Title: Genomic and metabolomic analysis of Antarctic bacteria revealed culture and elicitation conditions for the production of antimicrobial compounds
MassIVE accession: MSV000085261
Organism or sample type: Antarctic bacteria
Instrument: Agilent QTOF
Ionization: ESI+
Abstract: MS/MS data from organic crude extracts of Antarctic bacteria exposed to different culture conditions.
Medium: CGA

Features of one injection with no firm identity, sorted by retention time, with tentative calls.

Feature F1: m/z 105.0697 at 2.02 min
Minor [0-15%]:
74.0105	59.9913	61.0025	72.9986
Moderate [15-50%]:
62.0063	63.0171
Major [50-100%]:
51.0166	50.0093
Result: Composition C8H9+; not identified further. Much of the strong signal is not assigned to this ion.

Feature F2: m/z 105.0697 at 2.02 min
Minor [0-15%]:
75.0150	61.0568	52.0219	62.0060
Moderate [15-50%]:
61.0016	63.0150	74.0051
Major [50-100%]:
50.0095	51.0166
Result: Composition C8H9+; not identified further. Much of the strong signal is not assigned to this ion.

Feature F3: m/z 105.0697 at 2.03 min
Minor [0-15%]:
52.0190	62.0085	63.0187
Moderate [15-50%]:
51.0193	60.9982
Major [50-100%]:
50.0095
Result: Composition C8H9+; not identified further. Much of the strong signal is not assigned to this ion.

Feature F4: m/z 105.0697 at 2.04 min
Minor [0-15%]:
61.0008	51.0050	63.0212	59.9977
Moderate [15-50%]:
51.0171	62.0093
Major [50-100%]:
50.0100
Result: Composition C8H9+; not identified further. Much of the strong signal is not assigned to this ion.

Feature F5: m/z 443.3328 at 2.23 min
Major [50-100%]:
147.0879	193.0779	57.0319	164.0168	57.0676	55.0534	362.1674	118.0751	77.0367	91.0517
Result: Small ions: 57.0319 C3H5O+, 55.0534 C4H7+.

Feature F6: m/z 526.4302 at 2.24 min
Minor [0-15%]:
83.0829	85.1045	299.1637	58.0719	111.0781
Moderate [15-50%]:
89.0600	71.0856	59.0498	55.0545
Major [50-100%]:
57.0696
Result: Ion formula probably C27H60NO8+. Estimated probability 0.58.
Fragment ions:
- 55.0545 C4H7+
- 57.0696 C4H9+
- 59.0498 C3H7O+
- 71.0856 C5H11+
Ranked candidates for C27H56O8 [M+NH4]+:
- CCCCCCCCCCCCCOCCOCCOCCOCCOCCOCCOCCO: 0.31
- something else: 0.69

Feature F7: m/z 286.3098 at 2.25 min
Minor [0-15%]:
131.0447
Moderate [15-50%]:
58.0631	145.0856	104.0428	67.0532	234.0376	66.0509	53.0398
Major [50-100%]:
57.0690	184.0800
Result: Ion formula probably C18H40NO+. A better scan would help confirm this. Much of the strong signal is not assigned to this ion.

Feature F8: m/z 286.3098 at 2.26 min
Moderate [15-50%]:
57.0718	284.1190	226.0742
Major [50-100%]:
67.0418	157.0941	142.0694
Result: Ion formula probably C18H40NO+. A better scan would help confirm this. Much of the strong signal is not assigned to this ion.
